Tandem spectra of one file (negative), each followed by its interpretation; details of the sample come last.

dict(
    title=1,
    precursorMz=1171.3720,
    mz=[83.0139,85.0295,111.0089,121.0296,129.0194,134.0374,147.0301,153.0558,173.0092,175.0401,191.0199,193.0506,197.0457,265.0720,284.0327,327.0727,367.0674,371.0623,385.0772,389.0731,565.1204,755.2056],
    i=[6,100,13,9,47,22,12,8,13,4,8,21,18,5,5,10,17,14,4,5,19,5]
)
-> Best ion formula, uncertain: C52H67O30-. Collision energy 27.5.
Peak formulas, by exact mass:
- 755.2056: C33H39O20-
- 389.0731: C15H17O12-
- 385.0772: C16H17O11-
- 371.0623: C15H15O11-
- 367.0674: C16H15O10-
- 327.0727: C14H15O9-
- 265.0720: C13H13O6-
- 197.0457: C9H9O5-
- 193.0506: C10H9O4-
- 191.0199: C6H7O7-
- 175.0401: C10H7O3-
- 173.0092: C6H5O6-
- 153.0558: C8H9O3-
- 147.0301: C5H7O5-
- 134.0374: C8H6O2-•
- 129.0194: C5H5O4-
- 121.0296: C7H5O2-
- 111.0089: C5H3O3-
- 85.0295: C4H5O2-
- 83.0139: C4H3O2-

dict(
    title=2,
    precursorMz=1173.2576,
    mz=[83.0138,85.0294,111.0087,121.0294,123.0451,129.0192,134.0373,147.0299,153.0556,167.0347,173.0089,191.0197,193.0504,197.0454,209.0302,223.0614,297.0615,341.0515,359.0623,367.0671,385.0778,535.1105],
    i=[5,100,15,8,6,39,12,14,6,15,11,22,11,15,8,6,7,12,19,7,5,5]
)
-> By mass alone: 153.0556 C8H9O3-, 147.0299 C5H7O5-, 129.0192 C5H5O4-, 123.0451 C7H7O2-, 111.0087 C5H3O3-, 85.0294 C4H5O2-, 83.0138 C4H3O2-. Collision energy 27.5.

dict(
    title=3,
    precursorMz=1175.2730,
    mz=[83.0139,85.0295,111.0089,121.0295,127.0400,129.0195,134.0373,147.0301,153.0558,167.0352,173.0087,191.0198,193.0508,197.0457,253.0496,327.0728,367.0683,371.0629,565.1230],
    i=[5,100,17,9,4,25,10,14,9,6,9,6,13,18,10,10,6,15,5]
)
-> By mass alone: 153.0558 C8H9O3-, 129.0195 C5H5O4-, 111.0089 C5H3O3-, 85.0295 C4H5O2-, 83.0139 C4H3O2-. Collision energy 27.5.

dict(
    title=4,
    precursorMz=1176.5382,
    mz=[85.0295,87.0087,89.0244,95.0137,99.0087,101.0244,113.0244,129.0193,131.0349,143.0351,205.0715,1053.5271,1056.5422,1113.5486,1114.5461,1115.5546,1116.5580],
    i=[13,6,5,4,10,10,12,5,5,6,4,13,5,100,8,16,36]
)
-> By mass alone: 143.0351 C6H7O4-, 131.0349 C5H7O4-, 113.0244 C5H5O3-, 101.0244 C4H5O3-, 99.0087 C4H3O3-, 89.0244 C3H5O3-, 87.0087 C3H3O3-, 85.0295 C4H5O2-. Collision energy 27.5.

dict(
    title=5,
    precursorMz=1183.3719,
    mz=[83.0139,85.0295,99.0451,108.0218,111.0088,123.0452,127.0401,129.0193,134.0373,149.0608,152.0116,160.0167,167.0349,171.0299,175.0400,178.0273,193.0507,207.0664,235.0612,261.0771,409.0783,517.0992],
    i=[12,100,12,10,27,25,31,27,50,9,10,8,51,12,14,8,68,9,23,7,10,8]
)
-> By mass alone: 171.0299 C7H7O5-, 129.0193 C5H5O4-, 127.0401 C6H7O3-, 123.0452 C7H7O2-, 111.0088 C5H3O3-, 99.0451 C5H7O2-, 85.0295 C4H5O2-, 83.0139 C4H3O2-. Collision energy 27.5.

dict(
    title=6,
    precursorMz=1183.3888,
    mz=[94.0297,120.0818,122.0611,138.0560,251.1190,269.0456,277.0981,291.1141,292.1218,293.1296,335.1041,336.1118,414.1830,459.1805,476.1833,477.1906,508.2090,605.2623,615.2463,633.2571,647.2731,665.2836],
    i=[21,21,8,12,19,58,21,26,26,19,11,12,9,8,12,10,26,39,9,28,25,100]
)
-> By mass alone: 138.0560 C7H8NO2-, 122.0611 C7H8NO-, 120.0818 C8H10N-, 94.0297 C5H4NO-. Collision energy 27.5.

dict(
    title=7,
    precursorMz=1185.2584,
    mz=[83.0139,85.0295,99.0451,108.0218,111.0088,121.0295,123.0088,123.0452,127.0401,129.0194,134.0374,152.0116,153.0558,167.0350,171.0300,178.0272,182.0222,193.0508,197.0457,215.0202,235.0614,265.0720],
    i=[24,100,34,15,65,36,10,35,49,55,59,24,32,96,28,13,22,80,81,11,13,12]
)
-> By mass alone: 171.0300 C7H7O5-, 153.0558 C8H9O3-, 129.0194 C5H5O4-, 127.0401 C6H7O3-, 123.0452 C7H7O2-, 111.0088 C5H3O3-, 99.0451 C5H7O2-, 85.0295 C4H5O2-, 83.0139 C4H3O2-. Collision energy 27.5.

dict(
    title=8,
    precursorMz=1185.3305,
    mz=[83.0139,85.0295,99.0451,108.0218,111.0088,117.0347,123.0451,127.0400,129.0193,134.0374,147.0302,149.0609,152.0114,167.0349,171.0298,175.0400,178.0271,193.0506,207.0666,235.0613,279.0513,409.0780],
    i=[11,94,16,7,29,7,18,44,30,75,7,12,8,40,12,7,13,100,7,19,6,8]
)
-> By mass alone: 171.0298 C7H7O5-, 129.0193 C5H5O4-, 127.0400 C6H7O3-, 123.0451 C7H7O2-, 111.0088 C5H3O3-, 99.0451 C5H7O2-, 85.0295 C4H5O2-, 83.0139 C4H3O2-. Collision energy 27.5.

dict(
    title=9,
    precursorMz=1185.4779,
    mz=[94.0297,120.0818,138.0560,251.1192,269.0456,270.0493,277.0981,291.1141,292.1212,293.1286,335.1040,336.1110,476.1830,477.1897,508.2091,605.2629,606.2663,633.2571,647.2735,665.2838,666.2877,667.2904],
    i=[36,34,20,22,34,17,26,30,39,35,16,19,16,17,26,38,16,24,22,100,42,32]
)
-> By mass alone: 138.0560 C7H8NO2-, 120.0818 C8H10N-, 94.0297 C5H4NO-. Collision energy 27.5.

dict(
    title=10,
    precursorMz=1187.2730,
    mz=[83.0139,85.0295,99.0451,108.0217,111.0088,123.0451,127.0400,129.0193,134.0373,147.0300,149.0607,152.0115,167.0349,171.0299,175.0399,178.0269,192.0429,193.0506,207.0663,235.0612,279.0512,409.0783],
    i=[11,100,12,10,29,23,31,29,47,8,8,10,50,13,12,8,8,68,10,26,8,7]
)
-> By mass alone: 171.0299 C7H7O5-, 147.0300 C5H7O5-, 129.0193 C5H5O4-, 127.0400 C6H7O3-, 123.0451 C7H7O2-, 111.0088 C5H3O3-, 99.0451 C5H7O2-, 85.0295 C4H5O2-, 83.0139 C4H3O2-. Collision energy 27.5.

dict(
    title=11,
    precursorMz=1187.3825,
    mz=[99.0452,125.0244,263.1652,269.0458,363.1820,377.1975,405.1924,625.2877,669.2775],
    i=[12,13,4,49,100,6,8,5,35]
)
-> Best ion formula, uncertain: C56H67O28-. Collision energy 27.5.
Peak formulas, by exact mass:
- 669.2775: C32H45O15-
- 405.1924: C22H29O7-
- 377.1975: C21H29O6-
- 363.1820: C20H27O6-
- 269.0458: C15H9O5-
- 263.1652: C16H23O3-
- 125.0244: C6H5O3-
- 99.0452: C5H7O2-

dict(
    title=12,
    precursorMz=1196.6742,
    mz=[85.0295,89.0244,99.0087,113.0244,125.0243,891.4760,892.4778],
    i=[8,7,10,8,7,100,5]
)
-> By mass alone: 125.0243 C6H5O3-, 113.0244 C5H5O3-, 99.0087 C4H3O3-, 89.0244 C3H5O3-, 85.0295 C4H5O2-. Collision energy 27.5.

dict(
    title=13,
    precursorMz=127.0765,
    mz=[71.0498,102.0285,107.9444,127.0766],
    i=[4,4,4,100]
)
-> Likely formula C7H12O2 ([M-H]-, ion C7H11O2-). Collision energy 27.5.

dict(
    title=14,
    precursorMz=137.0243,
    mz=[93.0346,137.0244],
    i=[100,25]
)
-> Tentatively Salicylic acid, O=C(O)c1ccccc1O (C7H6O3, [M-H]-). Collision energy 27.5.
Candidates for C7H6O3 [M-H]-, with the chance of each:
- Salicylic acid, O=C(O)c1ccccc1O (0.52)
- 4-Hydroxybenzoic acid, O=C(O)c1ccc(O)cc1 (0.18)
- O=C(O)C1=CC(=CO)C=C1 (0.05)
- none of these (0.25)
Peak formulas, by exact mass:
- 137.0244: C7H5O3- precursor
- 93.0346: C6H5O- loss of CO2

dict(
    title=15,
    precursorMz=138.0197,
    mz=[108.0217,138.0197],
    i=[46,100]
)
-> Tentative formulas, best first: C6H4NO3- 0.87. The first would be C6H5NO3 as [M-H]-. Collision energy 27.5.

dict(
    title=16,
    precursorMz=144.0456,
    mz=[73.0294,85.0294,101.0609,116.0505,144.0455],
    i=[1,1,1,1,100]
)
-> Likely formula C9H7NO ([M-H]-, ion C9H6NO-). Collision energy 27.5.

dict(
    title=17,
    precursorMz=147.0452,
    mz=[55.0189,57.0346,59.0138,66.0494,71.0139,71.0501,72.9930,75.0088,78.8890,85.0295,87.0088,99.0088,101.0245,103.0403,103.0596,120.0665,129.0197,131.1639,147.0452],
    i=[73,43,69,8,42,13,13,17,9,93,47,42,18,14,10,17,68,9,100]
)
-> The ion is C9H7O2-. Collision energy 27.5.

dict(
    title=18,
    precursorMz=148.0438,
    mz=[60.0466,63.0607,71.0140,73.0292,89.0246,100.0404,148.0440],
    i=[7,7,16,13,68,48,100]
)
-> The ion is C5H10NO2S-. Collision energy 27.5.

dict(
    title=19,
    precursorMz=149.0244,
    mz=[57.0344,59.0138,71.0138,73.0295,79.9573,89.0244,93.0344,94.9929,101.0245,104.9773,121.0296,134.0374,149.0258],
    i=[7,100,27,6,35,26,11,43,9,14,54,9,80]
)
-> Neutral losses: CO to 121.0296, 3 H2O to 94.9929. By mass alone: 93.0344 C6H5O-, 73.0295 C3H5O2-, 71.0138 C3H3O2-. Collision energy 27.5.

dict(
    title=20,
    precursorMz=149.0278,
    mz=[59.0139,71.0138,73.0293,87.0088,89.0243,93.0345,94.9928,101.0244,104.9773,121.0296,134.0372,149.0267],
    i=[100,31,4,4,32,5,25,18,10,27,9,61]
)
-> Likely formula C5H10O3S ([M-H]-, ion C5H9O3S-). Collision energy 27.5.
Candidates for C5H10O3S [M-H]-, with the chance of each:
- 3,4,5-trihydroxypentanethial, OCC(O)C(O)CC=S (0.13)
- 5-(hydroxymethyl)-3-methyloxathiolan-4-ol, CC1SOC(CO)C1O (0.12)
- 2-(hydroxymethyl)-4-sulfanyloxolan-3-ol, OCC1OCC(S)C1O (0.09)
- none of these (0.66)
Peak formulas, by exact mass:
- 149.0267: C5H9O3S- precursor
- 101.0244: C4H5O3- loss of CH4S
- 89.0243: C3H5O3- loss of C2H4S
- 87.0088: C3H3O3- loss of C2H6S
- 73.0293: C3H5O2- loss of C2H4OS
- 71.0138: C3H3O2- loss of C2H6OS
- 59.0139: C2H3O2- loss of C3H6OS

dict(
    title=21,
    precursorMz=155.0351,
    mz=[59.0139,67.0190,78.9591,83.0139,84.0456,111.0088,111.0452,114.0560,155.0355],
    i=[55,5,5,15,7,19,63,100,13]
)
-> The ion is C7H7O4-. Collision energy 27.5.
Candidates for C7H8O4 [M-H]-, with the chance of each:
- 2-[(2R)-6-oxo-2,3-dihydropyran-2-yl]acetic acid, O=C(O)CC1CC=CC(=O)O1 (0.13)
- Butenolides, CC1C=C(CC(=O)O)C(=O)O1 (0.06)
- 4-carboxymethyl-3-methylbut-2-en-1,4-olide, CC1=CC(=O)OC1CC(=O)O (0.06)
- none of these (0.75)
Peak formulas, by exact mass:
- 155.0355: C7H7O4- precursor
- 111.0452: C6H7O2- loss of CO2
- 111.0088: C5H3O3- loss of C2H4O
- 83.0139: C4H3O2- loss of C3H4O2
- 67.0190: C4H3O- loss of C3H4O3
- 59.0139: C2H3O2- loss of C5H4O2

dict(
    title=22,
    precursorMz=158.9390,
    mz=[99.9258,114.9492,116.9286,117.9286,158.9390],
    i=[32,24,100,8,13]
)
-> Reads as inorganic or metal-containing ion. Collision energy 27.5.

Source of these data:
Organism listed for the study: Glycine max
Mass spectrometer: Q Exactive
Study: Reference metabolome of Glycine max, several tissues, redundant spectra removed
